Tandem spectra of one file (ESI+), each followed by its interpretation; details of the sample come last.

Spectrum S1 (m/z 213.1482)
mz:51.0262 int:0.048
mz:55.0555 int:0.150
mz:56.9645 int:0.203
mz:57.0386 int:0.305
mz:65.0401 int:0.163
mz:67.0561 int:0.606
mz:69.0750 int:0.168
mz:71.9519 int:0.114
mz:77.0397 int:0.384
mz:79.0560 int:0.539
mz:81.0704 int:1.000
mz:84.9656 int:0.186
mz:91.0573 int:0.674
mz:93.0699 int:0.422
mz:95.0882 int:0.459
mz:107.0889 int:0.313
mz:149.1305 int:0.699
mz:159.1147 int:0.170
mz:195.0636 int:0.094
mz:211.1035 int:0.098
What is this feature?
Ion formula probably C12H21O3+. This spectrum alone may not be enough to confirm it. Some main peaks are unassigned, so the spectrum may be mixed. tR 19.1 min.

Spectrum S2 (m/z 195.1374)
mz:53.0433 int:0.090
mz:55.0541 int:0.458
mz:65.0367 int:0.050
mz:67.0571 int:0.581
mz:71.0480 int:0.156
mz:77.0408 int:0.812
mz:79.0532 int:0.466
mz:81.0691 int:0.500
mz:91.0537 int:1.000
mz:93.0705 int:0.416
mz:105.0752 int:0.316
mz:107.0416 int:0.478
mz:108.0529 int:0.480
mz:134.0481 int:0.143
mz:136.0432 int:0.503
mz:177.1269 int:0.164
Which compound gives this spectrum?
Ion formula probably C12H19O2+. This spectrum alone may not be enough to confirm it. Some main peaks are unassigned, so the spectrum may be mixed. tR 19.1 min.

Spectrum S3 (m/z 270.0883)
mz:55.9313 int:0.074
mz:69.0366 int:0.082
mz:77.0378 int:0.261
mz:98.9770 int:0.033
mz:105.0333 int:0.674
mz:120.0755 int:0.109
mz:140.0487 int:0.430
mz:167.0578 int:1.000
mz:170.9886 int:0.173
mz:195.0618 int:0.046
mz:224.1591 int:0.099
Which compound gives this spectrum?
Formula candidates: C12H17NO4P+ 0.53; C13H17ClNO3+ 0.10; C14H12N3O3+ 0.09. If right, neutral C12H16NO4P, [M+H]+. Assuming C12H17NO4P+: assigned ions: 140.0487 C10H6N+, 105.0333 C7H5O+, 77.0378 C6H5+. tR 18.8 min.

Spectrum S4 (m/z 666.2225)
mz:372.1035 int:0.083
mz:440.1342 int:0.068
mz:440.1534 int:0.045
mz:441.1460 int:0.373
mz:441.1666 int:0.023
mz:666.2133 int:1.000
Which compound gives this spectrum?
Formula candidates: C27H40NO18+ 0.10. tR 18.8 min.

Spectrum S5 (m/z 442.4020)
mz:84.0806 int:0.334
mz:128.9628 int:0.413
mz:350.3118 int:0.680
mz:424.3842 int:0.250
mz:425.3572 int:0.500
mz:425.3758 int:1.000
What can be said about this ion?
Mass differences fit NH3 to 425.3758. Fragments with one fitting formula: 84.0806 C5H10N+. tR 18.9 min.

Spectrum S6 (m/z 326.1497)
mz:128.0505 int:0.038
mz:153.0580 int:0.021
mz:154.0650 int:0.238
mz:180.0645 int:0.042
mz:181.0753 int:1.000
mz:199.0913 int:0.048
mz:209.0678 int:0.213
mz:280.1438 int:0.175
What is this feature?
Tentatively Cc1nc(C(=O)NC(C(=O)O)C(C)C)cc2c1[nH]c1ccccc12 (C18H19N3O3, [M+H]+). tR 19.1 min.
Chance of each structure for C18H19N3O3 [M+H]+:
  Cc1nc(C(=O)NC(C(=O)O)C(C)C)cc2c1[nH]c1ccccc12: 0.64
  other: 0.36
Annotated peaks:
  280.1438 C17H18N3O+ loss of CH2O2
  181.0753 C12H9N2+ loss of C6H11NO3
  180.0645 C9H10NO3+ loss of C9H10N2
  154.0650 C11H8N+ loss of C7H12N2O3

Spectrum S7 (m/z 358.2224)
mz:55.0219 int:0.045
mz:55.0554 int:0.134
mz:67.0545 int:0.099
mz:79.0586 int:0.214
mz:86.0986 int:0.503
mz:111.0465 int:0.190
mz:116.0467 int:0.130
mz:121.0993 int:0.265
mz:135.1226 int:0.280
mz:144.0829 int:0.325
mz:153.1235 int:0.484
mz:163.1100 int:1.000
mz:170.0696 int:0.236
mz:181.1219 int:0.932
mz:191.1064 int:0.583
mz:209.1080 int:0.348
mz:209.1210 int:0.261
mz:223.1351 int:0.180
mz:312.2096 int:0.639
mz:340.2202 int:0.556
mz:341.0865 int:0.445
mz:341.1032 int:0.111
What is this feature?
Fragments with one fitting formula: 67.0545 C5H7+, 55.0554 C4H7+. tR 19.0 min.

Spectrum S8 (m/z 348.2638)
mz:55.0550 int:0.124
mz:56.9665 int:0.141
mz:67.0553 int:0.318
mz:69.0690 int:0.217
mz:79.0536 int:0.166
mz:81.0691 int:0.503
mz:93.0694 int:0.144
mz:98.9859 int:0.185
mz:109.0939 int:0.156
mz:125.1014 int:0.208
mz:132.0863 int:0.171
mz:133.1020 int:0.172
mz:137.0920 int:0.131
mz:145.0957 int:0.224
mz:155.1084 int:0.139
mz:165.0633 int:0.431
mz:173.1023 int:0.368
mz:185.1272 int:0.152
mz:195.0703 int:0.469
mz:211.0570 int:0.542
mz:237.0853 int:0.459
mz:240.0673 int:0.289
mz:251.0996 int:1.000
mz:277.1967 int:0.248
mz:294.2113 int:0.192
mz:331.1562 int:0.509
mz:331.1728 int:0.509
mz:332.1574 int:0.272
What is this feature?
Fragments with one fitting formula: 133.1020 C10H13+, 69.0690 C5H9+, 67.0553 C5H7+, 55.0550 C4H7+. tR 19.1 min.

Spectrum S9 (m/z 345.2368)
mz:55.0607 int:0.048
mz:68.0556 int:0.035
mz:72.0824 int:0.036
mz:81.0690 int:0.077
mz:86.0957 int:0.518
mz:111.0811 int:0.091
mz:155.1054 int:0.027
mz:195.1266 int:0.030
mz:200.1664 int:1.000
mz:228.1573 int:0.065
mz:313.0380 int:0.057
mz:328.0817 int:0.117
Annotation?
Fragments with one fitting formula: 111.0811 C7H11O+, 86.0957 C5H12N+. tR 18.8 min.

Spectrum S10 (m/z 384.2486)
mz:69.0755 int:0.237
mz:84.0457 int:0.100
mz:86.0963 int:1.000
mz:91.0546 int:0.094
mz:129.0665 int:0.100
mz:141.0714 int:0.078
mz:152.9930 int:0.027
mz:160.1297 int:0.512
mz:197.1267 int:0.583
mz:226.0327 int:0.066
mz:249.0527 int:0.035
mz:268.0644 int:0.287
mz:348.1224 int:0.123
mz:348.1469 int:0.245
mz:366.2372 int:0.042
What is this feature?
Fragments with one fitting formula: 91.0546 C7H7+, 86.0963 C5H12N+, 84.0457 C4H6NO+. tR 19.1 min.

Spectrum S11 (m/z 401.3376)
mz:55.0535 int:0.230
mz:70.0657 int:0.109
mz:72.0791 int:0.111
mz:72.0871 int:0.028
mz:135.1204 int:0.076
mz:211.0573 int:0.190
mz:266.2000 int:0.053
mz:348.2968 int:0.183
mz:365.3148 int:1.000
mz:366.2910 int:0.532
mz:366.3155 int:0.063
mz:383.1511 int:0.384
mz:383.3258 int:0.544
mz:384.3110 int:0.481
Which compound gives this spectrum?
Mass differences fit NH3 to 384.3110. Fragments with one fitting formula: 70.0657 C4H8N+, 55.0535 C4H7+. tR 19.1 min.

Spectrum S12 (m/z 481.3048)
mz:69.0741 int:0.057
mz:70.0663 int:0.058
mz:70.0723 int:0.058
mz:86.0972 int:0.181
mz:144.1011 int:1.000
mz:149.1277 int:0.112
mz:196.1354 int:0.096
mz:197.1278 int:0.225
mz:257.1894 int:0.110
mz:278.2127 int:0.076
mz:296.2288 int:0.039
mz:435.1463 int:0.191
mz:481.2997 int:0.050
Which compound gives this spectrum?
Ion formula probably C24H41N4O6+. tR 18.8 min.
Annotated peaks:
  481.2997 C24H41N4O6+ precursor
  278.2127 C17H28NO2+
  257.1894 C18H25O+
  197.1278 C10H17N2O2+
  149.1277 C6H17N2O2+
  86.0972 C5H12N+
  70.0663 C4H8N+

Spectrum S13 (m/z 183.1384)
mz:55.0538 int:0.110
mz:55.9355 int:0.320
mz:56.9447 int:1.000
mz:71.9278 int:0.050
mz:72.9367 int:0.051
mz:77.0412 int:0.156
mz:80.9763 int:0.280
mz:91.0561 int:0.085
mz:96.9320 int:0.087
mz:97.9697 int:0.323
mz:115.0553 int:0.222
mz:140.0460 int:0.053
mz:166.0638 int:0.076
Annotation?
Fragments with one fitting formula: 55.0538 C4H7+. tR 19.0 min.

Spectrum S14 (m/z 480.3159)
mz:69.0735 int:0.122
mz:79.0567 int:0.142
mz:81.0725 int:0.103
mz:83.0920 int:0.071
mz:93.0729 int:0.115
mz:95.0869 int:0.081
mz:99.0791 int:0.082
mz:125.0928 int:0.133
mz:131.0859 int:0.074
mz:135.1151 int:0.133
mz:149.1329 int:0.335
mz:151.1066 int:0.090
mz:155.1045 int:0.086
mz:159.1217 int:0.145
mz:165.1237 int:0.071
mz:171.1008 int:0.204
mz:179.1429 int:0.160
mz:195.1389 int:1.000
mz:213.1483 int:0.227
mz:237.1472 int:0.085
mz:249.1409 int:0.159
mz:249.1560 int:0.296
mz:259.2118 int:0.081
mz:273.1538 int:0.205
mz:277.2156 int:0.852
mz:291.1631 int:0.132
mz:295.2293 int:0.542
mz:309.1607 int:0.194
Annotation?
Ion formula C23H46NO9+; adduct and structure open. tR 19.0 min.

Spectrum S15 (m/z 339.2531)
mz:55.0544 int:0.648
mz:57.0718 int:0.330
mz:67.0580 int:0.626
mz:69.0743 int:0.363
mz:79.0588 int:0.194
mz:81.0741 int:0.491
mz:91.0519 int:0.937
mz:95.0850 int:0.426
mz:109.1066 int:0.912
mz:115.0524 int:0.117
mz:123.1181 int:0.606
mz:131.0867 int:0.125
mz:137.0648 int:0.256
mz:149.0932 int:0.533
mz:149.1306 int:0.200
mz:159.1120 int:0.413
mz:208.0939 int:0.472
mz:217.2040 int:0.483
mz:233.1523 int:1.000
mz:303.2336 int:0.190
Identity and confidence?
Ion formula C20H35O4+; adduct and structure open. tR 18.8 min.

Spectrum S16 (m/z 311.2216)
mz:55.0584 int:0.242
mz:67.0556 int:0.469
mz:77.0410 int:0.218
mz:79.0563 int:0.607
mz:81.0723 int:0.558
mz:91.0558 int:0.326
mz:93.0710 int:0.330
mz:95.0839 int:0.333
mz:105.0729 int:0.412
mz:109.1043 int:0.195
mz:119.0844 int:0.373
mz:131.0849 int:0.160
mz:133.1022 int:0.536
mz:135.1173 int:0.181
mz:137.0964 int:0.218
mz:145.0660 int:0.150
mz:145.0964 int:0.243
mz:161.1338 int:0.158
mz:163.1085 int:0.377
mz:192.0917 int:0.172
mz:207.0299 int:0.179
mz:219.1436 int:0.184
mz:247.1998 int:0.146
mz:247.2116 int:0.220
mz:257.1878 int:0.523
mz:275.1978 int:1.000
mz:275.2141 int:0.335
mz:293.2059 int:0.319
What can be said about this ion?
Ion formula C18H31O4+; adduct and structure open. Some main peaks are unassigned, so the spectrum may be mixed. tR 19.1 min.

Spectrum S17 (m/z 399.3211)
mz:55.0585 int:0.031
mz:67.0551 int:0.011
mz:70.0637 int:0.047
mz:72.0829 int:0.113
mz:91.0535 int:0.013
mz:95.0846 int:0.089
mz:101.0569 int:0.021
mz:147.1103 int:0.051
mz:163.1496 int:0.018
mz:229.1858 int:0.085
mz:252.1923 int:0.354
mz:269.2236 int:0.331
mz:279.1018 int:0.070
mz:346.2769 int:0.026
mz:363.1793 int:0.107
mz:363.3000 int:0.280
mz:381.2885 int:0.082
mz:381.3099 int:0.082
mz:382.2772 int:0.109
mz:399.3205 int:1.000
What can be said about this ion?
Mass differences fit H2O to 381.3099, 2 H2O to 363.3000. tR 18.9 min.

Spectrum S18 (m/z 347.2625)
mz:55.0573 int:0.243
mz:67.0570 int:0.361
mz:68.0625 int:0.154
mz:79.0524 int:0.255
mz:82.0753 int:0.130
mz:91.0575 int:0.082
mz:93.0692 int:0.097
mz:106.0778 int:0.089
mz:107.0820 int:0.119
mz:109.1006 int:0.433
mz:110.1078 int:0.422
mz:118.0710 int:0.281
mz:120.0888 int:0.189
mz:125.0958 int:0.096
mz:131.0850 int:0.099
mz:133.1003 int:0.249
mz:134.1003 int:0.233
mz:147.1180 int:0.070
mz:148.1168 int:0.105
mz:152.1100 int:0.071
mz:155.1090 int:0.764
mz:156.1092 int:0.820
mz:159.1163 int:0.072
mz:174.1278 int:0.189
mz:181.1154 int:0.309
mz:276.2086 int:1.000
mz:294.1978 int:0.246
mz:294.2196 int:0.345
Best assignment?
Ion formula probably C18H36NO5+. What was isolated is the M+1 isotope of that ion. tR 18.9 min.

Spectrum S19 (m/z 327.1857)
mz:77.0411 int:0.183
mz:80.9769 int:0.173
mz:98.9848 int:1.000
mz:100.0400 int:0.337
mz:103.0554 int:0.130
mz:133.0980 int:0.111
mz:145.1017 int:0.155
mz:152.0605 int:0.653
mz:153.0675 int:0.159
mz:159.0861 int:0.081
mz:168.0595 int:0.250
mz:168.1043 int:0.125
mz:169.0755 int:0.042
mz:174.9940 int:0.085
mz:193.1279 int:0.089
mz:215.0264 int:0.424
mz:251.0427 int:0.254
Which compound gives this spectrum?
Fragments with one fitting formula: 145.1017 C11H13+, 103.0554 C8H7+, 100.0400 C4H6NO2+. tR 19.0 min.

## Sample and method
Source given for the study: vinegar
Instrument: Agilent 5977B,  TripleTOF5600
Material: commercial vinegar
Data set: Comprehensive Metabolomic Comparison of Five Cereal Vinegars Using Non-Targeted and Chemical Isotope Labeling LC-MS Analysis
Keywords: GC-MS, LC-MS
MassIVE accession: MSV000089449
